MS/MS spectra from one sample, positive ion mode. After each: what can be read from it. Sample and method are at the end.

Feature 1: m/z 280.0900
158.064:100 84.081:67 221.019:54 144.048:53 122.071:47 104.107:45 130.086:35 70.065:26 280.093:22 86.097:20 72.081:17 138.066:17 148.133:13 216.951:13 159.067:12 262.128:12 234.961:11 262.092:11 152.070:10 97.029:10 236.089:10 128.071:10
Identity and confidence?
Small ions: 86.097 C5H12N+, 84.081 C5H10N+, 72.081 C4H10N+, 70.065 C4H8N+. Often a marker: 86.097 (leucine or isoleucine immonium), 84.081 (lysine or pipecolate immonium), 70.065 (proline immonium); isomers are possible. No confident formula. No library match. RT 17 s.

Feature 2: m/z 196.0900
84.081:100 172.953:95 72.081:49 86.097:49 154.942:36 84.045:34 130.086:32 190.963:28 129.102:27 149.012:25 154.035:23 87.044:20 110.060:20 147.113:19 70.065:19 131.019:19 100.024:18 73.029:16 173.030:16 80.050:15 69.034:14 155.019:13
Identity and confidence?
Small ions: 84.081 C5H10N+, 80.050 C5H6N+, 70.065 C4H8N+. Often a marker: 84.081 (lysine or pipecolate immonium), 70.065 (proline immonium); isomers are possible. No confident formula. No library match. RT 17 s.

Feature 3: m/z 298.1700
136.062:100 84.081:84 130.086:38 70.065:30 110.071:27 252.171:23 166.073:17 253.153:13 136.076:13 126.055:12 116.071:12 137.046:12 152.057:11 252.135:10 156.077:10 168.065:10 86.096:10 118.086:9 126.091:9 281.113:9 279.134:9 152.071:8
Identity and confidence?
Small ions: 118.086 C5H12NO2+, 86.096 C5H12N+, 84.081 C5H10N+, 70.065 C4H8N+. Often a marker: 84.081 (lysine or pipecolate immonium), 70.065 (proline immonium); isomers are possible. No confident formula. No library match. RT 22 s.

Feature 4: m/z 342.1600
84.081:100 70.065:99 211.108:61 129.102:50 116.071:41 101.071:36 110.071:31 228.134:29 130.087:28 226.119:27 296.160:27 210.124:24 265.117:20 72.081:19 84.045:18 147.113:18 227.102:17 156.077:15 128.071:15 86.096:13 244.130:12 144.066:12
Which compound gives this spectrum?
Small ions: 144.066 C6H10NO3+, 116.071 C5H10NO2+, 101.071 C4H9N2O+, 86.096 C5H12N+, 84.081 C5H10N+, 84.045 C4H6NO+, 72.081 C4H10N+, 70.065 C4H8N+. Often a marker: 84.081 (lysine or pipecolate immonium), 84.045 (glutamate or glutamine fragment), 70.065 (proline immonium); isomers are possible. No confident formula. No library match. RT 25 s.

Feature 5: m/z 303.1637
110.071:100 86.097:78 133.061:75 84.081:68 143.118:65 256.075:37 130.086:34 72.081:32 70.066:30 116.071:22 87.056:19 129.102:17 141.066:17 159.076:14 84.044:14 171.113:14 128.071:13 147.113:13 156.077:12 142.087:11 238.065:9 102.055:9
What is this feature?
Small ions: 116.071 C5H10NO2+, 102.055 C4H8NO2+, 87.056 C3H7N2O+, 86.097 C5H12N+, 84.081 C5H10N+, 84.044 C4H6NO+, 72.081 C4H10N+, 70.066 C4H8N+. Often a marker: 86.097 (leucine or isoleucine immonium), 84.081 (lysine or pipecolate immonium), 70.066 (proline immonium); isomers are possible. No confident formula. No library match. RT 25 s.

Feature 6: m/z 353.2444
353.245:100[C19H33N2O4+ (precursor)] 84.081:69[C5H10N+] 335.233:36[C19H31N2O3+ (loss of H2O)] 130.086:31[C6H12NO2+] 70.066:25[C4H8N+] 86.096:21[C5H12N+] 110.071:20 72.081:17[C4H10N+] 290.211:15[C18H28NO2+ (loss of CH5NO2)] 136.076:12[C8H10NO+] 128.071:10[C6H10NO2+] 116.071:10[C5H10NO2+] 84.045:9[C4H6NO+] 336.238:9 308.223:9[C18H30NO3+ (loss of CH3NO)] 206.154:9[C13H20NO+ (loss of C6H13NO3)] 123.055:8[C6H7N2O+] 175.075:7[C11H11O2+ (loss of C8H22N2O2)] 147.113:7[C6H15N2O2+] 156.077:7 140.068:7 127.039:6[C6H7O3+]
Which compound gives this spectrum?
Likely formula C19H32N2O4 ([M+H]+, ion C19H33N2O4+). (p = 0.79). RT 26 s.

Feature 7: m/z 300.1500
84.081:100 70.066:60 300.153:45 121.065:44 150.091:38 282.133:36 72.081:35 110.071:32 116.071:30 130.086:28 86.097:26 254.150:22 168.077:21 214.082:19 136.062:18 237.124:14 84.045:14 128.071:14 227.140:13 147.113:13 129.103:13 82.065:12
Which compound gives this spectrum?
Small ions: 86.097 C5H12N+, 84.081 C5H10N+, 84.045 C4H6NO+, 82.065 C5H8N+, 72.081 C4H10N+, 70.066 C4H8N+. Often a marker: 86.097 (leucine or isoleucine immonium), 84.081 (lysine or pipecolate immonium), 70.066 (proline immonium); isomers are possible. No confident formula. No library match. RT 26 s.

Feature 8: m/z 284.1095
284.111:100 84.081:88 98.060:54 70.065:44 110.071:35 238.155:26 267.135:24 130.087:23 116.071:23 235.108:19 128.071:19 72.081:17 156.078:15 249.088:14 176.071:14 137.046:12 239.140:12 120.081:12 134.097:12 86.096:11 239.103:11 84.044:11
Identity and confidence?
Small ions: 134.097 C9H12N+, 120.081 C8H10N+, 116.071 C5H10NO2+, 86.096 C5H12N+, 84.081 C5H10N+, 84.044 C4H6NO+, 72.081 C4H10N+, 70.065 C4H8N+. Often a marker: 84.081 (lysine or pipecolate immonium), 70.065 (proline immonium); isomers are possible. No confident formula. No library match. RT 33 s.

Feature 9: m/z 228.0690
212.092:100 133.032:83[C5H9O2S+ (loss of C5H5NO)] 116.071:52[C5H10NO2+ (loss of C5H4OS)] 70.066:50[C4H8N+ (loss of C6H6O3S)] 184.097:35[C9H14NO3+ (loss of CS)] 86.097:29 84.081:11[C5H10N+ (loss of C5H4O3S)] 87.026:11[C4H7S+ (loss of C6H7NO3)] 114.055:10[C5H8NO2+ (loss of C5H6OS)] 228.069:9[C10H14NO3S+ (precursor)] 134.035:6 61.011:6[C2H5S+ (loss of C8H9NO3)] 140.071:4[C7H10NO2+ (loss of C3H4OS)] 86.060:4[C4H8NO+ (loss of C6H6O2S)] 72.081:4[C4H10N+ (loss of C6H4O3S)] 183.077:3 129.102:3 130.086:3 85.029:3 105.037:3 69.070:2 90.977:2
Annotation?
Ion formula probably C10H14NO3S+. The call may need more than this one scan. (p = 0.68). RT 40 s.
Chance of each structure for C10H14NO3S [M]+: CSCCC(C(=O)O)[n+]1cccc(O)c1 (in silico): 0.13 | none of these: 0.87

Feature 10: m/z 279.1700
86.097:100[C5H12N+ (loss of C10H11NO3)] 84.081:72[C5H10N+ (loss of C10H13NO3)] 70.066:71[C4H8N+] 72.081:68[C4H10N+] 130.087:48[C6H12NO2+ (loss of C9H11NO)] 116.071:44[C5H10NO2+ (loss of C10H13NO)] 136.076:41[C8H10NO+ (loss of C7H13NO2)] 147.113:33[C6H15N2O2+ (loss of C9H8O)] 279.169:33[C15H23N2O3+ (precursor)] 129.102:28[C6H13N2O+ (loss of C9H10O2)] 236.013:28 149.023:26[C8H5O3+ (loss of C7H18N2)] 100.075:12[C5H10NO+ (loss of C10H13NO2)] 228.913:11 256.908:11 244.165:10 118.086:9[C5H12NO2+ (loss of C10H11NO)] 200.919:9 120.080:8[C8H10N+ (loss of C7H13NO3)] 110.071:8 84.044:8[C4H6NO+ (loss of C11H17NO2)] 55.055:8[C4H7+]
What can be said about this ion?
Ion formula probably C15H23N2O3+. (p = 0.70). RT 43 s.

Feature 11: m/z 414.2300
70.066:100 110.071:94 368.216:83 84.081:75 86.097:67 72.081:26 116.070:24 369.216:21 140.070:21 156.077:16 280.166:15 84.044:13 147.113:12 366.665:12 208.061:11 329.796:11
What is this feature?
Small ions: 116.070 C5H10NO2+, 86.097 C5H12N+, 84.081 C5H10N+, 84.044 C4H6NO+, 72.081 C4H10N+, 70.066 C4H8N+. Often a marker: 86.097 (leucine or isoleucine immonium), 84.081 (lysine or pipecolate immonium), 70.066 (proline immonium); isomers are possible. No confident formula. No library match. RT 86 s.

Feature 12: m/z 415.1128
208.061:100[C10H10NO4+] 156.077:92 162.055:87[C9H8NO2+] 110.071:74 86.097:14 209.064:12 163.059:10 157.080:9 70.065:8[C4H8N+] 84.081:8[C5H10N+] 190.050:8[C10H8NO3+] 187.144:7 72.081:7[C4H10N+] 111.075:5 116.070:5[C5H10NO2+] 368.219:5 84.044:4[C4H6NO+] 95.060:4 129.102:3 130.086:3 370.236:2 157.097:2
What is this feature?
Ion formula probably C20H19N2O8+. This scan alone may not settle the call. (p = 0.69). RT 89 s.

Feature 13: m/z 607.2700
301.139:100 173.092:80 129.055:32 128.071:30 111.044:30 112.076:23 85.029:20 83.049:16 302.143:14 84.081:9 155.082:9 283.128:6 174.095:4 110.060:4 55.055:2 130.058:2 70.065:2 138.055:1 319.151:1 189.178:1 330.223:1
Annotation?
Small ions: 85.029 C4H5O2+, 84.081 C5H10N+. Tentative formulas, best first: C26H43N2O14+ 0.17. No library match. RT 94 s.

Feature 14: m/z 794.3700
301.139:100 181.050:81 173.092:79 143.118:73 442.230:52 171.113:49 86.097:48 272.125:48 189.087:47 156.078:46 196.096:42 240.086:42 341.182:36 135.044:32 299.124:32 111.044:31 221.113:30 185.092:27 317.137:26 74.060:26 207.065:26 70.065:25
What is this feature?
Small ions: 173.092 C7H13N2O3+, 86.097 C5H12N+, 74.060 C3H8NO+, 70.065 C4H8N+. Often a marker: 86.097 (leucine or isoleucine immonium), 70.065 (proline immonium); isomers are possible. No confident formula. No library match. RT 96 s.

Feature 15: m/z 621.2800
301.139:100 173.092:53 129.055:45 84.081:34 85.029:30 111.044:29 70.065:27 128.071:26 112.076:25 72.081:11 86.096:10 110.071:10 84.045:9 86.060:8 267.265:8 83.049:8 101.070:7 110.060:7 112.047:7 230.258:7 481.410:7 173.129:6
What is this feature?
Small ions: 173.092 C7H13N2O3+, 101.070 C4H9N2O+, 86.096 C5H12N+, 86.060 C4H8NO+, 85.029 C4H5O2+, 84.081 C5H10N+, 84.045 C4H6NO+, 72.081 C4H10N+, 70.065 C4H8N+. Often a marker: 84.081 (lysine or pipecolate immonium), 70.065 (proline immonium); isomers are possible. No confident formula. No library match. RT 104 s.

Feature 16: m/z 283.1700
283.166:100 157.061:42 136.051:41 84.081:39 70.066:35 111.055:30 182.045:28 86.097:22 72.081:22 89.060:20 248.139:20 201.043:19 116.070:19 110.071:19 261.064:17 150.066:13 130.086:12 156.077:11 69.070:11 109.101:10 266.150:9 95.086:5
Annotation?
Small ions: 109.101 C8H13+, 95.086 C7H11+, 89.060 C4H9O2+, 86.097 C5H12N+, 84.081 C5H10N+, 72.081 C4H10N+, 70.066 C4H8N+, 69.070 C5H9+. Often a marker: 89.060 (polyethylene glycol unit), 86.097 (leucine or isoleucine immonium), 84.081 (lysine or pipecolate immonium); isomers are possible. No confident formula. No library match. RT 104 s.

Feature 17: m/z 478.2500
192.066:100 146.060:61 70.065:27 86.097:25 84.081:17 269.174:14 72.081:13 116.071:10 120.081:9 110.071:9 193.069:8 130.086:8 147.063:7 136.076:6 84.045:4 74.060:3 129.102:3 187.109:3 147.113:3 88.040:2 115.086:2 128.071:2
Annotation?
Small ions: 120.081 C8H10N+, 116.071 C5H10NO2+, 86.097 C5H12N+, 84.081 C5H10N+, 72.081 C4H10N+, 70.065 C4H8N+. Often a marker: 86.097 (leucine or isoleucine immonium), 84.081 (lysine or pipecolate immonium), 70.065 (proline immonium); isomers are possible. No confident formula. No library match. RT 116 s.

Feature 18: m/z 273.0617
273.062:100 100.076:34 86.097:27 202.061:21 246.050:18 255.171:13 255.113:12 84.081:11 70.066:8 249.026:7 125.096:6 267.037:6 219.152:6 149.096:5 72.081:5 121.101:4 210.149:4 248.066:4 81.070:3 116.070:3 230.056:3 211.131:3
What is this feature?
Ion formula probably C12H9N4O4+. This scan alone may not settle the call. RT 118 s.

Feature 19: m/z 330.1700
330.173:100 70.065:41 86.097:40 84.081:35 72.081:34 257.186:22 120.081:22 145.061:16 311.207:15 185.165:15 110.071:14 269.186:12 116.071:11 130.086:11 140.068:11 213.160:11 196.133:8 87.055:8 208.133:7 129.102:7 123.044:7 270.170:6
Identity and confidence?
Small ions: 120.081 C8H10N+, 116.071 C5H10NO2+, 87.055 C3H7N2O+, 86.097 C5H12N+, 84.081 C5H10N+, 72.081 C4H10N+, 70.065 C4H8N+. Often a marker: 120.081 (phenylalanine immonium), 86.097 (leucine or isoleucine immonium), 84.081 (lysine or pipecolate immonium); isomers are possible. No confident formula. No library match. RT 120 s.

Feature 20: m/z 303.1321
162.055:100[C9H8NO2+ (loss of C7H11NO2)] 86.097:76[C5H12N+] 143.118:71 116.070:27[C5H10NO2+ (loss of C11H9NO2)] 142.086:23[C7H12NO2+ (loss of C9H7NO2)] 171.113:21[C8H15N2O2+ (loss of C8H4O2)] 84.081:13[C5H10N+] 140.071:13[C7H10NO2+ (loss of C9H9NO2)] 70.065:12[C4H8N+] 303.134:12[C16H19N2O4+ (precursor)] 110.071:11 132.102:11[C6H14NO2+ (loss of C10H5NO2)] 163.059:10 261.124:9[C14H17N2O3+ (loss of C2H2O)] 141.079:9 98.060:9[C5H8NO+] 256.192:9 245.080:8[C14H13O4+ (loss of C2H6N2)] 75.056:7[C2H7N2O+] 144.122:7 257.179:7 69.070:6[C5H9+]
Best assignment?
Likely formula C16H18N2O4 ([M+H]+, ion C16H19N2O4+). (p = 0.75). RT 130 s.

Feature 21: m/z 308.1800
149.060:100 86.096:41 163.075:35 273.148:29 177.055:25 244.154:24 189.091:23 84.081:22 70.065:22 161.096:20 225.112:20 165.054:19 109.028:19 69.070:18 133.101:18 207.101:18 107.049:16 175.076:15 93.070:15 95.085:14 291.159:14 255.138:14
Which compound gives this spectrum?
Small ions: 133.101 C10H13+, 95.085 C7H11+, 93.070 C7H9+, 86.096 C5H12N+, 84.081 C5H10N+, 70.065 C4H8N+, 69.070 C5H9+. Often a marker: 86.096 (leucine or isoleucine immonium), 84.081 (lysine or pipecolate immonium), 70.065 (proline immonium); isomers are possible. No confident formula. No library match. RT 131 s.

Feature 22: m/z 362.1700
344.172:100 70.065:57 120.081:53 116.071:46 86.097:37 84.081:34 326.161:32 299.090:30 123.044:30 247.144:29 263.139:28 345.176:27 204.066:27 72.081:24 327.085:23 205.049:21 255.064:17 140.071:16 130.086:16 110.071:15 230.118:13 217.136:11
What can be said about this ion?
Small ions: 120.081 C8H10N+, 116.071 C5H10NO2+, 86.097 C5H12N+, 84.081 C5H10N+, 72.081 C4H10N+, 70.065 C4H8N+. Often a marker: 120.081 (phenylalanine immonium), 86.097 (leucine or isoleucine immonium), 84.081 (lysine or pipecolate immonium); isomers are possible. No confident formula. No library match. RT 133 s.

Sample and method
Organism: Mus musculus
MS platform: Q Exactive
Preparation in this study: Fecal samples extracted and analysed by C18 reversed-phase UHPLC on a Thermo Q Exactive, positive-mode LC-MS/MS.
Sample: material: feces; treatment: sleep disruption; medium: regular chow diet; latitude and longitude as deposited: 42.06 N, 87.67 W; time: before sleep disruption; strain: C57BL/6N; method: C18 RP UHPLC, Q Exactive, positive mode
Study: ONR MouseStudy
Keywords: Sleep Disruption
MassIVE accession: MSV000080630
